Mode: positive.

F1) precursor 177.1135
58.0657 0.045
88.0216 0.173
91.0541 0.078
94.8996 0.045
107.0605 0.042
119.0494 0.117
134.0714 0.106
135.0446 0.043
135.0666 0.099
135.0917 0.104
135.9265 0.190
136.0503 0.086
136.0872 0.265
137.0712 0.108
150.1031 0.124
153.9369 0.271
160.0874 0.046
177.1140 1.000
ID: Neutral losses: NH3 to 160.0874, HCN to 150.1031, C3H6 to 135.0666. Ion formula probably C9H13N4+. A better scan would help confirm this. tR 8.5 min.

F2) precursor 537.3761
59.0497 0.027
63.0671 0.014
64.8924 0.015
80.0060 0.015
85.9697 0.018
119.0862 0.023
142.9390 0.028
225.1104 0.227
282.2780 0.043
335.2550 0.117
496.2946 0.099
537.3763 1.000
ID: Ion C29H54NaO7+, likely [M+Na]+ of C29H54O7; structure open. Estimated probability 0.94. tR 8.4 min.
Structure candidates for C29H54O7 [M+Na]+, most likely first: CCCCCCCCC(O)C(CCCCCCCC(=O)OC)OC(=O)CCCCCCCCC(=O)O (0.09); none of these (0.91)

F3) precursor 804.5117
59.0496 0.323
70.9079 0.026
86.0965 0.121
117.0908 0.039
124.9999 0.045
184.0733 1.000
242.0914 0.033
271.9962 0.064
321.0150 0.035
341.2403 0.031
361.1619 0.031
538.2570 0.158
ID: By mass alone: 86.0965 C5H12N+, 59.0496 C3H7O+. No formula scored well. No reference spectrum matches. tR 8.5 min.

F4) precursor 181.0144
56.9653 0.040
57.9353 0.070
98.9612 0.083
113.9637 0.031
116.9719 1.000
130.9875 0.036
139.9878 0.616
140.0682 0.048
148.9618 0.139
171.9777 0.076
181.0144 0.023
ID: Reads as inorganic or metal-containing ion. Estimated probability 0.80. tR 8.6 min.

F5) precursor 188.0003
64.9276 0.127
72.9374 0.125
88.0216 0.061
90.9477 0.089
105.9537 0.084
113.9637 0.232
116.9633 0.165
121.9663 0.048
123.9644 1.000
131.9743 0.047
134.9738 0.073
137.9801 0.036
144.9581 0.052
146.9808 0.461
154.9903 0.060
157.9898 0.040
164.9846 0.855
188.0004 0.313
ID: Reads as inorganic or metal-containing ion. Estimated probability 0.80. tR 8.5 min.

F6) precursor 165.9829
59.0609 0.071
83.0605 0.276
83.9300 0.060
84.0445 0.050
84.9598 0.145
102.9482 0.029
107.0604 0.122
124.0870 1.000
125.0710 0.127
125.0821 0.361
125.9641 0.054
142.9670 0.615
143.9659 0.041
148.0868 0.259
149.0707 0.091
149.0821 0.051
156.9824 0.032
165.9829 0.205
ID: No formula scored well. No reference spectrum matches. tR 8.5 min.

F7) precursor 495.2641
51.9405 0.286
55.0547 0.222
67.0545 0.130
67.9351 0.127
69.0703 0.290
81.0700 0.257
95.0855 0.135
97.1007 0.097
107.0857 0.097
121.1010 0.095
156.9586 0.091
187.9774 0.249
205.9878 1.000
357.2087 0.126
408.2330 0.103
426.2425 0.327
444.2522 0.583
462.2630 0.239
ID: By mass alone: 95.0855 C7H11+, 81.0700 C6H9+, 69.0703 C5H9+, 67.0545 C5H7+, 55.0547 C4H7+. No formula scored well. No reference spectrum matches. tR 8.5 min.

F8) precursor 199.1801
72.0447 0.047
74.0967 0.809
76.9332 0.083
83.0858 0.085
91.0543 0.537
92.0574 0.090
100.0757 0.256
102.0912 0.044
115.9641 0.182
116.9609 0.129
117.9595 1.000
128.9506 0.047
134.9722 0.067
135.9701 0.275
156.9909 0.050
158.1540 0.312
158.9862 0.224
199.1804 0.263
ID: The ion is C11H23N2O+. Estimated probability 0.96. tR 8.6 min.

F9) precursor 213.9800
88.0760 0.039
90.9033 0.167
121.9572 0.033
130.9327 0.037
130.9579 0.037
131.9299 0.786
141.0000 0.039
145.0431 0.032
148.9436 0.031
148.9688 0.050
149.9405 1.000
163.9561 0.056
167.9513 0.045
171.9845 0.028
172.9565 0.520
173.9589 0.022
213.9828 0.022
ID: Reads as inorganic or metal-containing ion. Estimated probability 0.80. tR 8.6 min.

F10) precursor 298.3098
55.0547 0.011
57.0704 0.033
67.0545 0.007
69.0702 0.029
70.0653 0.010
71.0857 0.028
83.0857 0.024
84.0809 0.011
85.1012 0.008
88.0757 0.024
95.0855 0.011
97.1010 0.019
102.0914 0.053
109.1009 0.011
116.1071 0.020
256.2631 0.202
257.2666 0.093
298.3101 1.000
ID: Neutral losses: C3H6 to 256.2631. Ion C19H40NO+, likely [M+H]+ of C19H39NO; structure open. Estimated probability 0.86. tR 8.6 min.

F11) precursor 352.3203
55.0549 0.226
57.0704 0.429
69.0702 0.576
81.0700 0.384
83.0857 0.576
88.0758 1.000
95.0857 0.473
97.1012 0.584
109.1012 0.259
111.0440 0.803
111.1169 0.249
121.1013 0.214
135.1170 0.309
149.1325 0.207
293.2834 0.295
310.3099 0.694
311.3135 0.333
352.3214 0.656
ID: Neutral losses: C2H2O to 310.3099. Ion C22H42NO2+, likely [M+H]+ of C22H41NO2; structure open. A better scan would help confirm this. Estimated probability 0.78. tR 8.5 min.
Structure candidates for C22H41NO2 [M+H]+, most likely first: 1-morpholin-4-yloctadec-9-en-1-one, CCCCCCCCC=CCCCCCCCC(=O)N1CCOCC1 (0.30); none of these (0.70)

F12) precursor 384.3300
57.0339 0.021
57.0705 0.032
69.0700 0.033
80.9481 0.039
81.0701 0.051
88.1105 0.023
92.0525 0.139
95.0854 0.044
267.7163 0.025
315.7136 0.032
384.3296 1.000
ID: By mass alone: 95.0854 C7H11+, 81.0701 C6H9+, 69.0700 C5H9+, 57.0705 C4H9+, 57.0339 C3H5O+. Candidate ion formulas, none certain: C23H46NOS+ 0.18. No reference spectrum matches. tR 8.6 min.

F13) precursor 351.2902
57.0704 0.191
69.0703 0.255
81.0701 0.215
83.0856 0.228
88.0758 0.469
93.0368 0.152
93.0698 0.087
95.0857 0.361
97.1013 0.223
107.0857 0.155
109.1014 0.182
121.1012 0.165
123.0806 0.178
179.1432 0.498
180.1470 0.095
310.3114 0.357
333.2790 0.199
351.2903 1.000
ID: Neutral losses: H2O to 333.2790. Tentatively 3,4-Dimethyl-5-pentyl-2-furanundecanoic acid, CCCCCc1oc(CCCCCCCCCCC(=O)O)c(C)c1C or a related isomer (C22H38O3, [M+H]+). Estimated probability 0.56. tR 8.5 min.
Structure candidates for C22H38O3 [M+H]+, most likely first: 3,4-Dimethyl-5-pentyl-2-furanundecanoic acid, CCCCCc1oc(CCCCCCCCCCC(=O)O)c(C)c1C (0.56); 11-(5-hexyl-4-methylfuran-2-yl)undecanoic acid, CCCCCCc1oc(CCCCCCCCCCC(=O)O)cc1C (0.03); none of these (0.41)

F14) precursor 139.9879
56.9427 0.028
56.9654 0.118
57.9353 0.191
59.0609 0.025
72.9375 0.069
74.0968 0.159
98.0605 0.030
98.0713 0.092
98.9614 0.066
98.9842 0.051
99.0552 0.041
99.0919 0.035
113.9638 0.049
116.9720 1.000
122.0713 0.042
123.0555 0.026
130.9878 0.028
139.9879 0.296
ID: Reads as nickel adduct ion (NiC4H6N2+). Estimated probability 0.60. tR 8.5 min.

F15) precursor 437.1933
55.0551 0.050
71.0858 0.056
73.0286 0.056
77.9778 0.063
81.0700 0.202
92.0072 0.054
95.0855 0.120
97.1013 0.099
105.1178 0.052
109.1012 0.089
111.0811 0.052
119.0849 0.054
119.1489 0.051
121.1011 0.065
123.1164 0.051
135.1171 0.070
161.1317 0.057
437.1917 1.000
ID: Ion formula probably C24H30NaO6+. Estimated probability 0.74. tR 8.5 min.

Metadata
Species: Mus musculus
Mass spectrometer: Q Exactive
This injection: treatment: sleep deprivation; extract: methanol-water (4:1); strain: C57BL/6N; material: serum; method: C18 reverse phase, positive mode, Q Exactive
Title: ONR Primary - plasma
Accession: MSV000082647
